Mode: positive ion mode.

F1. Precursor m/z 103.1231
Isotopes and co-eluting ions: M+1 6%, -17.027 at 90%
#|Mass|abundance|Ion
1|69.070|10|
2|86.097|100|C5H12N+ (NH3 lost)
Interpretation: [M+H]+ of C5H14N2; a weak lead is Cadaverine, NCCCCCN or something close to it. Likely class: Organonitrogen compounds. Estimated probability 0.59. Elutes at 507 s. CE 35.
Structure candidates for C5H14N2 [M+H]+, most likely first: Cadaverine, NCCCCCN: 0.45 | other: 0.55

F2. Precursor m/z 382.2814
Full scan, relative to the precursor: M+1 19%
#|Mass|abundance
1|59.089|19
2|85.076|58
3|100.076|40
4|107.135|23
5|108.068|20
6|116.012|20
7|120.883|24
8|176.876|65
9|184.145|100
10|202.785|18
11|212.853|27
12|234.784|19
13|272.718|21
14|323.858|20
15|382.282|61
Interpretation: Unknown. Elutes at 531 s. CE 35.

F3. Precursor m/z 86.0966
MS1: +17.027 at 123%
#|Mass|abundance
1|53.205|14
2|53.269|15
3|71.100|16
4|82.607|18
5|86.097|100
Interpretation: Composition C5H12N+; not identified further. Another ion of the same compound would help confirm this. Elutes at 545 s. CE 35.

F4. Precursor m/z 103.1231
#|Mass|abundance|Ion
1|69.070|11|
2|74.225|4|
3|86.097|100|C5H12N+ (NH3 lost)
Interpretation: Ion C5H15N2+, likely [M+H]+ of C5H14N2; structure open. Likely class: Organonitrogen compounds. Estimated probability 0.95. The spectrum may be mixed. Elutes at 552 s. CE 35.
Structure candidates for C5H14N2 [M+H]+, most likely first: Cadaverine, NCCCCCN: 0.37 | Dimethylaminopropylamine, CN(C)CCCN: 0.08 | N'-methyl-N'-propan-2-ylmethanediamine, CC(C)N(C)CN: 0.06 | N-Isopropylethylenediamine, CC(C)NCCN: 0.06 | other: 0.43

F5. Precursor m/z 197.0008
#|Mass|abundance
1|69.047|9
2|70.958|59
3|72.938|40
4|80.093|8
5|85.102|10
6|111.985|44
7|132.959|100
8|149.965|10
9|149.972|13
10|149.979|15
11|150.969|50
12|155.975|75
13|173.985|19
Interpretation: Reads as inorganic or metal-containing ion. Estimated probability 0.80. Elutes at 561 s. CE 35.

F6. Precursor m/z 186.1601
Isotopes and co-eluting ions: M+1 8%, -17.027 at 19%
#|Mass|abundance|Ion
1|58.065|52|C3H8N+
2|70.065|25|C4H8N+
3|70.893|26|
4|79.882|24|
5|85.076|54|C4H9N2+
6|100.076|48|C5H10NO+ (C4H10N2 lost)
7|112.896|83|
8|127.123|33|C7H15N2+ (C2H5NO lost)
9|129.103|44|C6H13N2O+ (C3H7N lost)
10|142.134|32|C7H16N3+ (C2H4O lost)
11|143.118|29|C7H15N2O+ (C2H5N lost)
12|151.176|25|
13|164.932|28|
14|186.161|100|C9H20N3O+ (precursor)
Interpretation: Best ion formula, uncertain: C9H20N3O+. This spectrum alone may not be enough to confirm it. Estimated probability 0.84. Elutes at 563 s. CE 35.

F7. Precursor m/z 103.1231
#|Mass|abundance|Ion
1|53.180|5|
2|56.012|5|
3|60.475|5|
4|69.070|10|
5|86.097|100|C5H12N+ (NH3 lost)
Interpretation: Ion C5H15N2+, likely [M+H]+ of C5H14N2; structure open. Likely class: Organonitrogen compounds. Estimated probability 0.77. The spectrum may be mixed. Elutes at 589 s. CE 35.
Structure candidates for C5H14N2 [M+H]+, most likely first: Cadaverine, NCCCCCN: 0.15 | Dimethylaminopropylamine, CN(C)CCCN: 0.05 | N'-methyl-N'-propan-2-ylmethanediamine, CC(C)N(C)CN: 0.04 | N-Isopropylethylenediamine, CC(C)NCCN: 0.03 | other: 0.73

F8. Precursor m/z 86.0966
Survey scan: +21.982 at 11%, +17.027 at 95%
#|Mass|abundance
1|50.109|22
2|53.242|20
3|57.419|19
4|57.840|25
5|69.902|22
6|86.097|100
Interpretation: Composition C5H12N+; not identified further. Another ion of the same compound would help confirm this. Elutes at 590 s. CE 35.

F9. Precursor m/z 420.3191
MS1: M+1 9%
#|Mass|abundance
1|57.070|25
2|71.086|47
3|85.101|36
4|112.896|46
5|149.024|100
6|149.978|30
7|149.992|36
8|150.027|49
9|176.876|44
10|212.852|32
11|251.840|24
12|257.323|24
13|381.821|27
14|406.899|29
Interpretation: Composition C26H43O4+; not identified further. What was isolated is the M+1 isotope of that ion. Elutes at 609 s. CE 35.

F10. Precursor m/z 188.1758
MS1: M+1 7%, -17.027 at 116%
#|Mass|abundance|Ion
1|72.081|100|C4H10N+
2|100.076|71|C5H10NO+ (C4H12N2 lost)
3|101.583|15|
4|114.894|25|
5|131.703|15|
6|151.246|16|
7|174.245|15|
Interpretation: Ion C9H22N3O+, likely [M+H]+ of C9H21N3O; structure open. Estimated probability 0.95. Elutes at 692 s. CE 35.
Structure candidates for C9H21N3O [M+H]+, most likely first: N1-Acetylspermidine, CC(=O)NCCCNCCCCN: 0.24 | 5-amino-N-(4-aminobutyl)pentanamide, NCCCCNC(=O)CCCCN: 0.07 | other: 0.69

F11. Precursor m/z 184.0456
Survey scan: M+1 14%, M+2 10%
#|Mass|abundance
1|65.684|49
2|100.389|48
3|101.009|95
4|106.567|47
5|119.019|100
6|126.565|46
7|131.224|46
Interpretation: Reads as magnesium adduct ion (MgC6H10NO4+). Estimated probability 0.55. Elutes at 731 s. CE 35.

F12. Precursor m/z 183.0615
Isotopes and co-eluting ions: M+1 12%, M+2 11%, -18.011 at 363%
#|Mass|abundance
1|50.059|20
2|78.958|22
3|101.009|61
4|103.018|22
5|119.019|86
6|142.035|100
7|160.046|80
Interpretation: Reads as magnesium adduct ion (MgC6H11N2O3+). Estimated probability 0.91. Elutes at 753 s. CE 35.

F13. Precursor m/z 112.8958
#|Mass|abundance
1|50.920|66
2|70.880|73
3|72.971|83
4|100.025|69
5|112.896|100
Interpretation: Reads as inorganic or metal-containing ion. Estimated probability 0.65. Elutes at 791 s. CE 35.

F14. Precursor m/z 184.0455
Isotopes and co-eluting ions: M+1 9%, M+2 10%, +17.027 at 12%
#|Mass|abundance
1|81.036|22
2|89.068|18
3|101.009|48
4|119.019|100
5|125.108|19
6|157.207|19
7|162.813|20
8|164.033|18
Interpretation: Reads as magnesium adduct ion (MgC6H10NO4+). Estimated probability 0.57. Elutes at 800 s. CE 35.

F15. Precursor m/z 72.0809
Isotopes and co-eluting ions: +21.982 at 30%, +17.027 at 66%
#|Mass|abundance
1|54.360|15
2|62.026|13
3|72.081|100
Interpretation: Best ion formula, uncertain: C4H10N+. Another ion of the same compound would help confirm this. Elutes at 811 s. CE 35.

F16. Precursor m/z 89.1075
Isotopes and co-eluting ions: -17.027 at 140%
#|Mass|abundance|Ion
1|53.294|4|
2|72.081|100|C4H10N+ (NH3 lost)
3|78.126|5|
4|79.318|4|
Interpretation: Ion C4H13N2+, likely [M+H]+ of C4H12N2; structure open. Likely class: Organonitrogen compounds. Estimated probability 0.89. Elutes at 817 s. CE 35.
Structure candidates for C4H12N2 [M+H]+, most likely first: Putrescine, NCCCCN: 0.37 | 1,1-Dimethylethylenediamine, CN(C)CCN: 0.06 | N-Ethylethylenediamine, CCNCCN: 0.05 | other: 0.52

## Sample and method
Source: Vibrio cholerae
Acquired on: Thermo Fusion Orbitrap
Study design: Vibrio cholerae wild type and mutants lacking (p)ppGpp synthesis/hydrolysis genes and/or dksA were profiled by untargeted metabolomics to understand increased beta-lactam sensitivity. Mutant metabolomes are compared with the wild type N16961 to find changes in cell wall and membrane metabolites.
Strain: N16961 background
Material: bacterial cells
Method: hilic pos
Sample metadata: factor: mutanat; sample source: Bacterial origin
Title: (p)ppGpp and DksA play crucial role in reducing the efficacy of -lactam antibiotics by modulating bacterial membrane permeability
